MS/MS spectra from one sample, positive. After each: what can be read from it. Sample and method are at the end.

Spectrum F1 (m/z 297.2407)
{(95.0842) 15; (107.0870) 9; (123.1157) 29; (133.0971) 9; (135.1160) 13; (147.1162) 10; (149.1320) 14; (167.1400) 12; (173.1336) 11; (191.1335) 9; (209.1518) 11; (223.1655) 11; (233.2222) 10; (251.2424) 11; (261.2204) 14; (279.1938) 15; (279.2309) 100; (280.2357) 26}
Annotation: Losses from the precursor: H2O to 279.2309, 2 H2O to 261.2204. Best ion formula, uncertain: C18H33O3+. Retention time: 6.0 min.

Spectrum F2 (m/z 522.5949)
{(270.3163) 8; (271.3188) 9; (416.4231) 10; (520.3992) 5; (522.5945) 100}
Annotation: Composition C36H76N+; not identified further. This scan alone may not settle the call. Retention time: 11.3 min.

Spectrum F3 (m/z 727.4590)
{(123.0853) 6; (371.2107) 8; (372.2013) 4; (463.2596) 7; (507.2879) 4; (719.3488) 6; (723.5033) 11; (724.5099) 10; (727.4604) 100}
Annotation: Composition C37H68NaO12+; not identified further. This ion alone may not settle the call. Retention time: 6.2 min.

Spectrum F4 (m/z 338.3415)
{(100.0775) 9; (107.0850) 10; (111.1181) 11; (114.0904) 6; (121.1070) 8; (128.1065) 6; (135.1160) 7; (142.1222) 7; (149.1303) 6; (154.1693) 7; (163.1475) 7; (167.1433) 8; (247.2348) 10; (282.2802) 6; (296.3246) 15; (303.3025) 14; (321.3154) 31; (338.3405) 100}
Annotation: Losses from the precursor: NH3 to 321.3154. A weak lead: FA 22:1 amide, C22H43NO, [M+H]+. Retention time: 9.4 min.

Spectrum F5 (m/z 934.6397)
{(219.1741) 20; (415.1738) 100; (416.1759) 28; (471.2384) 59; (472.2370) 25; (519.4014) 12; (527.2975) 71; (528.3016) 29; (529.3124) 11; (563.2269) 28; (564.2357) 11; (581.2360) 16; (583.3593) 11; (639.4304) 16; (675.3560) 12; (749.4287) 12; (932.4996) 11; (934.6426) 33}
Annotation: Best ion formula, uncertain: C56H88NO10+. This ion alone may not settle the call. Retention time: 10.1 min.

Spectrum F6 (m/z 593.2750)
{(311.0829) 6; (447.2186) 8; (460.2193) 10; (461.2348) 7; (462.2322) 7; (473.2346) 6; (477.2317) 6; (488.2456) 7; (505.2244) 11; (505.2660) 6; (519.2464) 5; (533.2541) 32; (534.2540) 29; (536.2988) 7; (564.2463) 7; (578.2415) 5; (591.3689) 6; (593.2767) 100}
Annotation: Losses from the precursor: C2H4O2 to 533.2541, C6H10O4 to 447.2186. Best ion formula, uncertain: C35H37N4O5+. Likely class: Tetrapyrroles and derivatives. Retention time: 8.1 min.

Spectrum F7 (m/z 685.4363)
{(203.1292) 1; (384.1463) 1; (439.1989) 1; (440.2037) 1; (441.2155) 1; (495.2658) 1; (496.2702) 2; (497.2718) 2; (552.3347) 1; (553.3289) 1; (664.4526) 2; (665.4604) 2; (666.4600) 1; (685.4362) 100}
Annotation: [M+Na]+ of C42H63O4P, probably Tris(2,4-di-tert-butylphenyl)phosphate, CC(C)(C)c1ccc(OP(=O)(Oc2ccc(C(C)(C)C)cc2C(C)(C)C)Oc2ccc(C(C)(C)C)cc2C(C)(C)C)c(C(C)(C)C)c1. Retention time: 11.7 min.

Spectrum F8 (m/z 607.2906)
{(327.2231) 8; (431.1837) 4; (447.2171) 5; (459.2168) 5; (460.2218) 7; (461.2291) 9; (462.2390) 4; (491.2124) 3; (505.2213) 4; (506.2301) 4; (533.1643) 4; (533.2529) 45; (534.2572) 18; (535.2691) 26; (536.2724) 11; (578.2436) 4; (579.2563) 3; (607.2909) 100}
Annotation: Best ion formula, uncertain: C36H39N4O5+. This ion alone may not settle the call. Retention time: 8.4 min.

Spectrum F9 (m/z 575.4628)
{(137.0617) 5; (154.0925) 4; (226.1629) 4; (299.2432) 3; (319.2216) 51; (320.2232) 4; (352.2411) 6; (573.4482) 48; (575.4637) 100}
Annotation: Best ion formula, uncertain: C34H64NaO5+. Retention time: 11.0 min.

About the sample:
Organism: Alcyonacea (coral)
Mass spectrometer: maXis 4G
Preparation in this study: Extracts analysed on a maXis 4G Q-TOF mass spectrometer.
This injection: method: maXis 4G, LC-MS/MS; material: coral extract
Data set: SIO coral
